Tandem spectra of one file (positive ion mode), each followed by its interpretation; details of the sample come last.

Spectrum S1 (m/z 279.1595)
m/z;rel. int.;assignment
149.0234;100;C8H5O3+
262.1800;18;
156.9484;17;
220.9710;17;
123.1175;8;C9H15+
196.9409;7;
105.9138;6;
182.1149;5;
239.1859;5;
224.9971;5;
Interpretation: C16H23O4+; most likely C16H22O4 as [M+H]+. No structure assigned. Likely class: Benzene and substituted derivatives. tR 0.0 min.
Ranked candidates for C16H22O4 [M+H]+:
  Dibutyl phthalate, CCCCOC(=O)c1ccccc1C(=O)OCCCC 30%
  Diisobutyl phthalate, CC(C)COC(=O)c1ccccc1C(=O)OCC(C)C 11%
  MEHP, CCCCC(CC)COC(=O)c1ccccc1C(=O)O 8%
  Octyl hydrogen phthalate, CCCCCCCCOC(=O)c1ccccc1C(=O)O 5%
  not listed 46%

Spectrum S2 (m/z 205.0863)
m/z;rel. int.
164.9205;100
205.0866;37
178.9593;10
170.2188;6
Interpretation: Reads as inorganic or metal-containing ion. This scan alone may not settle the call. tR 0.1 min.

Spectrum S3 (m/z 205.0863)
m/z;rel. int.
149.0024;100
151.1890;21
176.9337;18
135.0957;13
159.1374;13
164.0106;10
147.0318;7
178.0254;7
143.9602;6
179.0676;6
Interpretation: Reads as inorganic or metal-containing ion. This scan alone may not settle the call. tR 0.1 min.

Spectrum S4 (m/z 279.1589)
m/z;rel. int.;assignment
149.0233;100;C8H5O3+
220.9706;18;
156.9480;13;
262.1795;11;
196.9416;7;
261.2199;6;
223.0156;5;
161.1304;5;
109.1022;5;
134.9825;4;
Interpretation: C16H23O4+; most likely C16H22O4 as [M+H]+. No structure assigned. Likely class: Benzene and substituted derivatives. This scan alone may not settle the call. tR 0.5 min.
Ranked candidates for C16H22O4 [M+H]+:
  Dibutyl phthalate, CCCCOC(=O)c1ccccc1C(=O)OCCCC 30%
  Diisobutyl phthalate, CC(C)COC(=O)c1ccccc1C(=O)OCC(C)C 10%
  MEHP, CCCCC(CC)COC(=O)c1ccccc1C(=O)O 7%
  Octyl hydrogen phthalate, CCCCCCCCOC(=O)c1ccccc1C(=O)O 5%
  not listed 48%

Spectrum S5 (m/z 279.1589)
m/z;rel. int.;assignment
149.0234;100;C8H5O3+
220.9713;17;
262.1800;11;
156.9486;11;
196.9291;8;
95.0852;7;C7H11+
271.0685;5;
121.1007;5;C9H13+
256.9774;5;
233.8222;4;
Interpretation: C16H23O4+; most likely C16H22O4 as [M+H]+. No structure assigned. Likely class: Benzene and substituted derivatives. tR 0.7 min.
Ranked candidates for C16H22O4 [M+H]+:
  Dibutyl phthalate, CCCCOC(=O)c1ccccc1C(=O)OCCCC 30%
  Diisobutyl phthalate, CC(C)COC(=O)c1ccccc1C(=O)OCC(C)C 11%
  MEHP, CCCCC(CC)COC(=O)c1ccccc1C(=O)O 8%
  Octyl hydrogen phthalate, CCCCCCCCOC(=O)c1ccccc1C(=O)O 5%
  not listed 46%

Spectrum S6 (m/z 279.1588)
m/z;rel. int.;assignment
149.0232;100;C8H5O3+
220.9704;10;
262.1790;10;
156.9474;6;
218.9341;5;
232.9271;4;
196.9372;4;
232.1853;3;
144.9351;3;
213.9783;3;
Interpretation: C16H23O4+; most likely C16H22O4 as [M+H]+. No structure assigned. Likely class: Benzene and substituted derivatives. tR 0.9 min.
Ranked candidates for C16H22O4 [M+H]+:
  Dibutyl phthalate, CCCCOC(=O)c1ccccc1C(=O)OCCCC 30%
  Diisobutyl phthalate, CC(C)COC(=O)c1ccccc1C(=O)OCC(C)C 11%
  MEHP, CCCCC(CC)COC(=O)c1ccccc1C(=O)O 8%
  Octyl hydrogen phthalate, CCCCCCCCOC(=O)c1ccccc1C(=O)O 5%
  not listed 46%

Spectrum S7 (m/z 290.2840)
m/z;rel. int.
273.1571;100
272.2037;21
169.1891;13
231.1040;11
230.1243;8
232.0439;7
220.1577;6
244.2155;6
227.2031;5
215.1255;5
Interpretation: Composition C20H36N+; not identified further. This scan alone may not settle the call. Much of the strong signal is not assigned to this ion. tR 1.1 min.

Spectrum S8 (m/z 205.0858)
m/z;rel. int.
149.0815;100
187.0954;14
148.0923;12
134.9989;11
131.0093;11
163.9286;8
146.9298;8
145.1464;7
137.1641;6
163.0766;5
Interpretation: Tentative composition C12H13O3+. This scan alone may not settle the call. Much of the strong signal is not assigned to this ion. tR 1.1 min.

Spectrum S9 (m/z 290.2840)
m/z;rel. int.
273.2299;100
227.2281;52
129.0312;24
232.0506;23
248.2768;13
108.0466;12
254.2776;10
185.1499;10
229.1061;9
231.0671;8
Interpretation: Tentative composition C20H36N+. This scan alone may not settle the call. Much of the strong signal is not assigned to this ion. tR 1.3 min.

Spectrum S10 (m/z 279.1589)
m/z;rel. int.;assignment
149.0233;100;C8H5O3+
220.9712;7;
156.9491;6;
262.1805;6;
95.0850;4;C7H11+
196.9307;4;
124.9450;3;
Interpretation: C16H23O4+; most likely C16H22O4 as [M+H]+. No structure assigned. Likely class: Benzene and substituted derivatives. tR 1.3 min.
Ranked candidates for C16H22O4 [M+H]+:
  Dibutyl phthalate, CCCCOC(=O)c1ccccc1C(=O)OCCCC 30%
  Diisobutyl phthalate, CC(C)COC(=O)c1ccccc1C(=O)OCC(C)C 11%
  MEHP, CCCCC(CC)COC(=O)c1ccccc1C(=O)O 8%
  Octyl hydrogen phthalate, CCCCCCCCOC(=O)c1ccccc1C(=O)O 5%
  not listed 46%

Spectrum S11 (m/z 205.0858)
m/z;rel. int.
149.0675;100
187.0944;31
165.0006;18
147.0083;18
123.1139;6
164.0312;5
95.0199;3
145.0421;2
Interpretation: Reads as siloxane background ion. This scan alone may not settle the call. tR 1.6 min.

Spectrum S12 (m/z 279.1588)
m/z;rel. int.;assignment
149.0233;100;C8H5O3+
262.1801;8;
220.9717;7;
95.0853;4;
196.9375;3;
261.2195;3;
109.9275;3;
Interpretation: C16H23O4+; most likely C16H22O4 as [M+H]+. No structure assigned. Likely class: Benzene and substituted derivatives. tR 1.7 min.
Ranked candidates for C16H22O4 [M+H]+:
  Dibutyl phthalate, CCCCOC(=O)c1ccccc1C(=O)OCCCC 30%
  Diisobutyl phthalate, CC(C)COC(=O)c1ccccc1C(=O)OCC(C)C 11%
  MEHP, CCCCC(CC)COC(=O)c1ccccc1C(=O)O 7%
  Octyl hydrogen phthalate, CCCCCCCCOC(=O)c1ccccc1C(=O)O 5%
  not listed 47%

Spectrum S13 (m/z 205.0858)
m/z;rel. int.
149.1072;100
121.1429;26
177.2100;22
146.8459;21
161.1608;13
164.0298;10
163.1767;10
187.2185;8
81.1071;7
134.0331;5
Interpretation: Reads as inorganic or metal-containing ion. This scan alone may not settle the call. tR 1.8 min.

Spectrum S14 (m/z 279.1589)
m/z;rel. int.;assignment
149.0233;100;C8H5O3+
196.9294;5;
220.9711;5;
116.9285;3;
181.0339;3;
191.0370;2;
159.9724;2;
260.2523;2;
134.9024;2;
Interpretation: C16H23O4+; most likely C16H22O4 as [M+H]+. No structure assigned. Likely class: Benzene and substituted derivatives. tR 2.0 min.
Ranked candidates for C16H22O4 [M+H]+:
  Dibutyl phthalate, CCCCOC(=O)c1ccccc1C(=O)OCCCC 30%
  Diisobutyl phthalate, CC(C)COC(=O)c1ccccc1C(=O)OCC(C)C 11%
  MEHP, CCCCC(CC)COC(=O)c1ccccc1C(=O)O 8%
  Octyl hydrogen phthalate, CCCCCCCCOC(=O)c1ccccc1C(=O)O 5%
  not listed 46%

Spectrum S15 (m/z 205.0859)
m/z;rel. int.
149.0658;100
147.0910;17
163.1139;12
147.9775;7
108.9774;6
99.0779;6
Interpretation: Composition C12H13O3+; not identified further. This scan alone may not settle the call. Much of the strong signal is not assigned to this ion. tR 2.0 min.

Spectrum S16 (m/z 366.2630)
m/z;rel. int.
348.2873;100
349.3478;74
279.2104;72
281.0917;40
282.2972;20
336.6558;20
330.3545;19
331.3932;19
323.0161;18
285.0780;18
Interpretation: Tentative composition C21H36NO4+. Much of the strong signal is not assigned to this ion. tR 2.1 min.

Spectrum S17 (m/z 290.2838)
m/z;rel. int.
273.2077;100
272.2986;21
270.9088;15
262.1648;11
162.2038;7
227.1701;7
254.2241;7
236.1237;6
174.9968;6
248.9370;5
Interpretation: Tentative composition C20H36N+. This scan alone may not settle the call. Much of the strong signal is not assigned to this ion. tR 2.1 min.

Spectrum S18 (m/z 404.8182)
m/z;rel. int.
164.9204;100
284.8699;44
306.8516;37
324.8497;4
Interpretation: Reads as inorganic or metal-containing ion. tR 2.2 min.

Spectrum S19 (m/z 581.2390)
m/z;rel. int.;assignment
581.2389;100;precursor
295.1075;45;C17H15N2O3+
537.2492;39;C32H33N4O4+ loss of CO2
253.0972;30;C15H13N2O2+
522.2262;26;
297.1233;22;C17H17N2O3+
508.2110;11;C32H30NO5+ loss of CH3N3O
463.2130;9;
563.2288;8;C33H31N4O5+ loss of H2O
402.1812;7;C24H24N3O3+
Interpretation: C33H33N4O6+; most likely C33H32N4O6 as [M+H]+. No structure assigned. Likely class: Tetrapyrroles and derivatives. tR 2.4 min.

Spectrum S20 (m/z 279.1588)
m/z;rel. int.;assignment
149.0233;100;C8H5O3+
236.1493;4;
Interpretation: C16H23O4+; most likely C16H22O4 as [M+H]+. No structure assigned. Likely class: Benzene and substituted derivatives. tR 2.4 min.
Ranked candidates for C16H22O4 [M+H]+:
  Dibutyl phthalate, CCCCOC(=O)c1ccccc1C(=O)OCCCC 27%
  Diisobutyl phthalate, CC(C)COC(=O)c1ccccc1C(=O)OCC(C)C 6%
  Octyl hydrogen phthalate, CCCCCCCCOC(=O)c1ccccc1C(=O)O 6%
  not listed 61%

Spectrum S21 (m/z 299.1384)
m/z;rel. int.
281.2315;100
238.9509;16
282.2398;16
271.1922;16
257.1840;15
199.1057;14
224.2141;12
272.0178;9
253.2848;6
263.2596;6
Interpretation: Tentative composition C17H19N2O3+. This scan alone may not settle the call. Much of the strong signal is not assigned to this ion. tR 2.4 min.

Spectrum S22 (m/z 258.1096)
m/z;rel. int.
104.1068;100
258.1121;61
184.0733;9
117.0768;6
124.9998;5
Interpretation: Small ions: 104.1068 C5H14NO+. Ranked ion formulas (unconfirmed): C8H21NO6P+ (81% of fragment height); C10H21KNO4+ (88% of fragment height). tR 2.4 min.

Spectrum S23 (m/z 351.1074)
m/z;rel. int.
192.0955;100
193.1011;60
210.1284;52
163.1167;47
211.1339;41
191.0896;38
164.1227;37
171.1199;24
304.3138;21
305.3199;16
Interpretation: Ranked ion formulas (unconfirmed): C18H18ClF2N2O+ (48% of fragment height). tR 2.5 min.

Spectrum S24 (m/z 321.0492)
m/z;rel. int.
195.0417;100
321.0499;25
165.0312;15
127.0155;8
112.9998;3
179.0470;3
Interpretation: Ranked ion formulas (unconfirmed): C8H19O9P2+ (100% of fragment height); C14H15ClNaO5+ (100% of fragment height). The first would be C8H18O9P2 as [M+H]+. Assuming C8H19O9P2+: fragment formulas: 195.0417 C6H12O5P+, 165.0312 C5H10O4P+, 127.0155 C2H8O4P+. tR 2.5 min.

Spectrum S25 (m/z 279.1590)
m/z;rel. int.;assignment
149.0232;100;C8H5O3+
237.0309;4;
236.1481;3;
125.1140;3;
167.0897;2;
147.0569;2;
210.7627;2;
232.2578;2;
Interpretation: C16H23O4+; most likely C16H22O4 as [M+H]+. No structure assigned. Likely class: Benzene and substituted derivatives. tR 2.5 min.
Ranked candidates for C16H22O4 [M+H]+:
  Diisobutyl phthalate, CC(C)COC(=O)c1ccccc1C(=O)OCC(C)C 30%
  Dibutyl phthalate, CCCCOC(=O)c1ccccc1C(=O)OCCCC 6%
  MEHP, CCCCC(CC)COC(=O)c1ccccc1C(=O)O 4%
  not listed 60%

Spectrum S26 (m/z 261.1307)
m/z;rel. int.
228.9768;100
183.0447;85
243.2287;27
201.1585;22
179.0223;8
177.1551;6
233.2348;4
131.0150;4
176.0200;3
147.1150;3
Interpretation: Tentative composition C10H22NaO6+. Another ion of the same compound would help confirm this. Much of the strong signal is not assigned to this ion. tR 2.6 min.

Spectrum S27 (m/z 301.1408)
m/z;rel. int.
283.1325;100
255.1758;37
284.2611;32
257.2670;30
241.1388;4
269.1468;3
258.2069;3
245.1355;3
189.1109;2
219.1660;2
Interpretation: Composition C16H22NaO4+; not identified further. Another ion of the same compound would help confirm this. tR 2.6 min.

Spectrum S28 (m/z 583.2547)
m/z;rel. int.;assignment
297.1120;100;
299.1129;12;C15H15N4O3+
565.3611;10;
566.2787;9;
296.1472;6;
539.3112;6;
298.0739;4;
295.1467;4;
524.2167;2;
522.8391;2;
Interpretation: Tentative composition C33H35N4O6+. This scan alone may not settle the call. tR 2.6 min.

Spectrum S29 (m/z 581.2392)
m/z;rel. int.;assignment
581.2386;100;precursor
295.1075;56;C17H15N2O3+
537.2490;43;C32H33N4O4+ loss of CO2
253.0972;42;C15H13N2O2+
522.2261;32;
297.1232;28;C17H17N2O3+
508.2101;17;
463.2129;13;
563.2281;10;C33H31N4O5+ loss of H2O
402.1806;10;C24H24N3O3+
Interpretation: C33H33N4O6+; most likely C33H32N4O6 as [M+H]+. No structure assigned. Likely class: Tetrapyrroles and derivatives. tR 2.6 min.

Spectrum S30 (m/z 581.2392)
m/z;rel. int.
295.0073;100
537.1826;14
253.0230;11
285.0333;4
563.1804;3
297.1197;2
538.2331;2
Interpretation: Tentative composition C33H33N4O6+. This scan alone may not settle the call. tR 2.7 min.

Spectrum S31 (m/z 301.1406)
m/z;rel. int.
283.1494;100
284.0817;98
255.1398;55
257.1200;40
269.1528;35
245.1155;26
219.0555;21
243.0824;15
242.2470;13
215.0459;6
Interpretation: Tentative composition C16H22NaO4+. This scan alone may not settle the call. Much of the strong signal is not assigned to this ion. tR 2.7 min.

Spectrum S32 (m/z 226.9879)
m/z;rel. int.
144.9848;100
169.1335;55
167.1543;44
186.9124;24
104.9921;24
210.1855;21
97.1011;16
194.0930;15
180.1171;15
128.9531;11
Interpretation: Reads as inorganic or metal-containing ion. This scan alone may not settle the call. tR 2.8 min.

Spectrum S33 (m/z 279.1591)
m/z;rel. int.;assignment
149.0233;100;C8H5O3+
196.9410;5;
262.1800;4;
156.9484;4;
261.2227;4;
123.1173;4;
135.1163;3;
95.0851;3;
146.0712;3;
210.9943;2;
Interpretation: C16H23O4+; most likely C16H22O4 as [M+H]+. No structure assigned. Likely class: Benzene and substituted derivatives. tR 2.9 min.
Ranked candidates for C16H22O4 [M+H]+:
  Dibutyl phthalate, CCCCOC(=O)c1ccccc1C(=O)OCCCC 30%
  Diisobutyl phthalate, CC(C)COC(=O)c1ccccc1C(=O)OCC(C)C 11%
  MEHP, CCCCC(CC)COC(=O)c1ccccc1C(=O)O 7%
  Octyl hydrogen phthalate, CCCCCCCCOC(=O)c1ccccc1C(=O)O 5%
  not listed 47%

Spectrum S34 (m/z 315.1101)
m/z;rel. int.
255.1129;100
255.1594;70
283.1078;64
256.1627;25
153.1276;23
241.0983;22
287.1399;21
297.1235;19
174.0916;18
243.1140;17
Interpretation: Mass differences fit C2H8NO4P to 174.0916. Small ions: 153.1276 C10H17O+. tR 3.0 min.

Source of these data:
Instrument: LTQ Velos ETD
Method: LC-MS/MS lipidomics positive mode
Run type: pooled QC
Study: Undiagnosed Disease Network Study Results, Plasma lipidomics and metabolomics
